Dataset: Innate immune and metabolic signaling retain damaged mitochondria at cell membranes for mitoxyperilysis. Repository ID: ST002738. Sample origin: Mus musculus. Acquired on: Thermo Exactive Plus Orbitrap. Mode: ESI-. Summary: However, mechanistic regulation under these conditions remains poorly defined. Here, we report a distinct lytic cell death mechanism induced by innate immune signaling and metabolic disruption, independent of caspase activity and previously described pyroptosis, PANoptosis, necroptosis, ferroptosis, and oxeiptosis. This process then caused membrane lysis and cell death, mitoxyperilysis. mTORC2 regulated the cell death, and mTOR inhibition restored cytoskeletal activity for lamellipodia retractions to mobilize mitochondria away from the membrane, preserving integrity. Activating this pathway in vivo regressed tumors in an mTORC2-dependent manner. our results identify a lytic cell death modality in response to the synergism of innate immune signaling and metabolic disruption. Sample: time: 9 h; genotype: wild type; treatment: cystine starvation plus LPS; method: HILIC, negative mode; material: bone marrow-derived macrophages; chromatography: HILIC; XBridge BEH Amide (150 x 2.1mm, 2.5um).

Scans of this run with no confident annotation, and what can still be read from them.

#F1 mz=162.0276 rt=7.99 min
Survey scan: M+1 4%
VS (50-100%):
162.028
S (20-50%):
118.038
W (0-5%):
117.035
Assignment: Composition C9H5O3-; not identified further. The selected precursor is its M+1 isotope peak.

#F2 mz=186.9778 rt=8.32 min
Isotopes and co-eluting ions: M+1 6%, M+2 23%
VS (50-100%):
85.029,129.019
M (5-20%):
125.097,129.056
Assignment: Unassigned.

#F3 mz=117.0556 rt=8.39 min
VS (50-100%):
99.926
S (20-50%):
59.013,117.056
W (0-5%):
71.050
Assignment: Composition C5H9O3-; not identified further. The spectrum may be mixed.

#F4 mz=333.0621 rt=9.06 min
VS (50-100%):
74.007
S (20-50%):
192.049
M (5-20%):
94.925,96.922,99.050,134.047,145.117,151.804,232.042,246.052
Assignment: [M+Cl]- of C11H15N5O3S, probably 5'-methylthioadenosine, CSCC1OC(n2cnc3c(N)ncnc32)C(O)C1O. The selected precursor is its M+1 isotope peak. Confidence 0.83. The spectrum may be mixed.

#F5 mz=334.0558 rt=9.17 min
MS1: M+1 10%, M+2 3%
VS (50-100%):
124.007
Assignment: Tentatively 5'-methylthioadenosine, CSCC1OC(n2cnc3c(N)ncnc32)C(O)C1O (C11H15N5O3S, [M+Cl]-). The selected precursor is its M+2 isotope peak. Confidence 0.59.

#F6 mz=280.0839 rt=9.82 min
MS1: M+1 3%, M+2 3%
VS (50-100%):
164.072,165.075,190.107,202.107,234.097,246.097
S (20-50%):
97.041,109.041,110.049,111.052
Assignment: Composition C13H15N2O3S-; not identified further. The selected precursor is its M+1 isotope peak.

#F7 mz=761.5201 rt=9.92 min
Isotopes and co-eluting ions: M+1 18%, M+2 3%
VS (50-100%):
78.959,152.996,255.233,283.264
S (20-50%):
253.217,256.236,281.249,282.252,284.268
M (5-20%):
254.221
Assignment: Tentatively the lipid PS 34:1 (C40H76NO10P, [M-H]-). The selected precursor is its M+1 isotope peak. Confidence 0.67.

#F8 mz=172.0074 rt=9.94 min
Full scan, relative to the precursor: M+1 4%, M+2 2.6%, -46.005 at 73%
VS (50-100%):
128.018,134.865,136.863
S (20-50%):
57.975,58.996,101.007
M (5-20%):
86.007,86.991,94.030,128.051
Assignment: Composition C6H6NO3S-; not identified further.

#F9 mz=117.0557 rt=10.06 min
VS (50-100%):
59.013 [C2H3O2-],73.029 [C3H5O2-],117.056 [C5H9O3- (precursor)]
S (20-50%):
99.926
M (5-20%):
71.050 [C4H7O-],99.009
Assignment: Tentative composition C5H9O3-. This spectrum alone may not be enough to confirm it. Confidence 0.84. The spectrum may be mixed.

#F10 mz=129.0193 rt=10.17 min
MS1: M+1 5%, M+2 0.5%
VS (50-100%):
85.029 [C4H5O2-]
M (5-20%):
129.019 [C5H5O4- (precursor)]
Assignment: Ion C5H5O4-, likely [M-H]- of C5H6O4; structure open. A better scan would help confirm this. Confidence 0.93.
Possible structures for C5H6O4 [M-H]- (probability): Itaconic acid, C=C(CC(=O)O)C(=O)O (0.37) | 3-hydroxy-4-oxopent-2-enoic acid, CC(=O)C(O)=CC(=O)O (0.04) | other (0.59)

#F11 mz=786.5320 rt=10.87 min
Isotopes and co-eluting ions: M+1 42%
VS (50-100%):
152.996 [C3H6O5P-],281.248 [C18H33O2-]
S (20-50%):
78.959 [O3P-],283.264 [C18H35O2-]
M (5-20%):
96.969 [H2O4P-],279.233 [C18H31O2-]
Assignment: Tentatively the lipid PS 36:2 (C42H78NO10P, [M-H]-). Confidence 0.50.

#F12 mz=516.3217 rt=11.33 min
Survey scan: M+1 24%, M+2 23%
VS (50-100%):
466.330
S (20-50%):
78.959,241.217 [C15H29O2-]
M (5-20%):
168.043,224.069,377.246
W (0-5%):
395.257,464.315
Assignment: Probably LPC O-16:0, C24H52NO6P, as [M+Cl]-. Confidence 0.79.

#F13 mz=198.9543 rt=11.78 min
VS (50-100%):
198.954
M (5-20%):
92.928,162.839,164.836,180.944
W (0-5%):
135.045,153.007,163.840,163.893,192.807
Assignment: Reads as inorganic or metal-containing ion. Confidence 0.80.

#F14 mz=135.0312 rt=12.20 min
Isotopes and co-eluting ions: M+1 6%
VS (50-100%):
135.031 [C5H3N4O- (precursor)]
S (20-50%):
92.025 [C4H2N3-]
Assignment: Ion C5H3N4O-, likely [M-H]- of C5H4N4O; structure open. Class: Imidazopyrimidines. A better scan would help confirm this. Confidence 0.93.
Possible structures for C5H4N4O [M-H]- (probability): Hypoxanthine, Oc1ncnc2nc[nH]c12 (0.23) | Allopurinol, Oc1ncnc2n[nH]cc12 (0.14) | 2-Hydroxypurine, O=c1ncc2[nH]cnc2[nH]1 (0.04) | other (0.59)

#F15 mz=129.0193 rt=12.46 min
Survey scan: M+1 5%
VS (50-100%):
85.029 [C4H5O2-]
M (5-20%):
129.019 [C5H5O4- (precursor)]
Assignment: Ion C5H5O4-, likely [M-H]- of C5H6O4; structure open. A better scan would help confirm this. Confidence 0.93.
Possible structures for C5H6O4 [M-H]- (probability): Itaconic acid, C=C(CC(=O)O)C(=O)O (0.37) | 3-hydroxy-4-oxopent-2-enoic acid, CC(=O)C(O)=CC(=O)O (0.04) | other (0.59)

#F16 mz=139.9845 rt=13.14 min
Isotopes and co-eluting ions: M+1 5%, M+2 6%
VS (50-100%):
139.985 [C2H6NO2S2- (precursor)]
S (20-50%):
95.934
M (5-20%):
76.022 [C2H6NS-]
W (0-5%):
96.942 [HO2S2-],97.004
Assignment: Tentatively [hydroxysulfonothioyl(methyl)amino]methane, CN(C)S(=O)(O)=S (C2H7NO2S2, [M-H]-). Confidence 0.51.
Possible structures for C2H7NO2S2 [M-H]- (probability): [hydroxysulfonothioyl(methyl)amino]methane, CN(C)S(=O)(O)=S (0.51) | Thiotaurine, NCCS(=O)(O)=S (0.12) | (hydroxysulfonothioylamino)ethane, CCNS(=O)(O)=S (0.04) | other (0.33)

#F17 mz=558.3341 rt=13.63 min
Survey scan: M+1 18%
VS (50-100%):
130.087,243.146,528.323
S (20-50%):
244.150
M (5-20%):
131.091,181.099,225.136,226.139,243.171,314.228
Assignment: Ion C25H45N6O8-, likely [M-H]- of C25H46N6O8; structure open. The selected precursor is its M+1 isotope peak. Confidence 0.92.

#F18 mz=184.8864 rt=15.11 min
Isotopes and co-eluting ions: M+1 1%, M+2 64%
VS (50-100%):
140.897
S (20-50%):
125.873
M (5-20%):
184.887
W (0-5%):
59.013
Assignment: Reads as inorganic or metal-containing ion. Confidence 0.80.

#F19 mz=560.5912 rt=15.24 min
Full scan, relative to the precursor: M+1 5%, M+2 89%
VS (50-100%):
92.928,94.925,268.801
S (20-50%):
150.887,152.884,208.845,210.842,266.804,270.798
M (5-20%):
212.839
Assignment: Reads as inorganic or metal-containing ion. Confidence 0.80.

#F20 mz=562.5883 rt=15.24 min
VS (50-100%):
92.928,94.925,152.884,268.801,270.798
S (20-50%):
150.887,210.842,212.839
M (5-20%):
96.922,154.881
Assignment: Reads as inorganic or metal-containing ion. Confidence 0.80.

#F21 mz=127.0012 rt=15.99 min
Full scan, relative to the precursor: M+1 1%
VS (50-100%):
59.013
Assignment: Probably not a sample metabolite as such: salt cluster ion, C3H4O4Na-. Confidence 0.97.

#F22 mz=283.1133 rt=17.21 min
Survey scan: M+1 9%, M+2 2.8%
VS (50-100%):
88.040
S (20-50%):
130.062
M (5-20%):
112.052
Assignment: By mass alone: 112.052 C4H6N3O-, 88.040 C3H6NO2-.

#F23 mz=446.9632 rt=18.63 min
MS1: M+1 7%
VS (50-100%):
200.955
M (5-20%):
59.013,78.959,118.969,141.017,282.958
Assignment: Reads as inorganic or metal-containing ion. Confidence 0.80.

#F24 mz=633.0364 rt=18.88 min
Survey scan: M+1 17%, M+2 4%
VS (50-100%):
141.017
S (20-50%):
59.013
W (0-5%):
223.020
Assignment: Probably not a sample metabolite as such: salt cluster ion, C16H24O16Na7-. Confidence 0.83.

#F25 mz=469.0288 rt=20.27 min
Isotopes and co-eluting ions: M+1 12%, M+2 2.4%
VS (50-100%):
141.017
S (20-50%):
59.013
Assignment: Probably not a sample metabolite as such: salt cluster ion, C12H18O12Na5-. Confidence 0.92.

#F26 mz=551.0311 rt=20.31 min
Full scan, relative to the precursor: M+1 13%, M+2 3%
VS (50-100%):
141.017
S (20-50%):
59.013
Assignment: Probably not a sample metabolite as such: salt cluster ion, C14H21O14Na6-. Confidence 0.94.

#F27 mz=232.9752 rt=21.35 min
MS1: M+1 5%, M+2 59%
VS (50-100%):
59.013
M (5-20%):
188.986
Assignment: By mass alone: 59.013 C2H3O2-. Tentative formulas, best first: C7H5O7S-, score 0.42.

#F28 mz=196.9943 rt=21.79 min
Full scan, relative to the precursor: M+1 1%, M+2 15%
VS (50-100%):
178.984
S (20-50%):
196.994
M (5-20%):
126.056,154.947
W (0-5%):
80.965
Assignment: Precursor loses H2O to 178.984, C3H6 to 154.947. Tentative formulas, best first: C7H8Cl2FO-, score 0.57; C5H9O4S2-, score 0.42. The first would be C7H9Cl2FO as [M-H]-. Assuming C7H8Cl2FO-: main product ions: 178.984 C7H6Cl2F-, 154.947 C4H2Cl2FO-.

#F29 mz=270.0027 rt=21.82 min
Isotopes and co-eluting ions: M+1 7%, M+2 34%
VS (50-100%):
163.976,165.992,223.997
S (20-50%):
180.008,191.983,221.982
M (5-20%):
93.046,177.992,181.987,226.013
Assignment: Precursor loses CO2 to 226.013, CH2O2 to 223.997. By mass alone: 93.046 C5H5N2-.

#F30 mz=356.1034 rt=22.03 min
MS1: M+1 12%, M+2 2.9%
VS (50-100%):
134.047 [C5H4N5- deprotonated adenine]
M (5-20%):
59.013 [C2H3O2-]
Assignment: [M+CH3COO]- of C11H15N5O3S, probably 5'-methylthioadenosine, CSCC1OC(n2cnc3c(N)ncnc32)C(O)C1O. Confidence 0.81.
Possible structures for C11H15N5O3S [M+CH3COO]- (probability): 5'-methylthioadenosine, CSCC1OC(n2cnc3c(N)ncnc32)C(O)C1O (0.81) | other (0.19)

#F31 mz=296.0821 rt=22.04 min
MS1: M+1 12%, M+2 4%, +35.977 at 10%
VS (50-100%):
134.047 [C5H4N5-]
Assignment: Tentatively 5'-methylthioadenosine, CSCC1OC(n2cnc3c(N)ncnc32)C(O)C1O (C11H15N5O3S, [M-H]-). Confidence 0.52.
Possible structures for C11H15N5O3S [M-H]- (probability): 5'-methylthioadenosine, CSCC1OC(n2cnc3c(N)ncnc32)C(O)C1O (0.52) | other (0.48)

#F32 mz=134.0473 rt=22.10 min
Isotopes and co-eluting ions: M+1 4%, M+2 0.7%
VS (50-100%):
134.047 [C5H4N5- (precursor)]
M (5-20%):
107.036 [C4H3N4-]
W (0-5%):
92.025 [C4H2N3-]
Assignment: [M-H]- of C5H5N5; probably Adenine, Nc1nc[nH]c2ncnc1-2 or a near isomer. Confidence 0.70.
Possible structures for C5H5N5 [M-H]- (probability): Adenine, Nc1nc[nH]c2ncnc1-2 (0.39) | 1,6-dihydroimidazo[4,5-e][1,2,4]triazepine, C1=NNC=Nc2nc[nH]c21 (0.07) | 2-Aminopurine, Nc1ncc2[nH]cnc2n1 (0.04) | 3H-imidazo[4,5-b]pyrazin-5-amine, Nc1cnc2nc[nH]c2n1 (0.03) | other (0.47)

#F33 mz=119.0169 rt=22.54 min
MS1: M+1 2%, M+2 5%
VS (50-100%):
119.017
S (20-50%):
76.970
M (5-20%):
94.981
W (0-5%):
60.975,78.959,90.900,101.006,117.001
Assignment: Reads as inorganic or metal-containing ion. Confidence 0.80.

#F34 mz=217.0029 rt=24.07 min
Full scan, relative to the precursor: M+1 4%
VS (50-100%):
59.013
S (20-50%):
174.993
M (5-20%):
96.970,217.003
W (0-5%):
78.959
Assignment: Precursor loses C2H2O to 174.993. By mass alone: 59.013 C2H3O2-. Tentative formulas, best first: C4H11O6P2-, score 0.48.
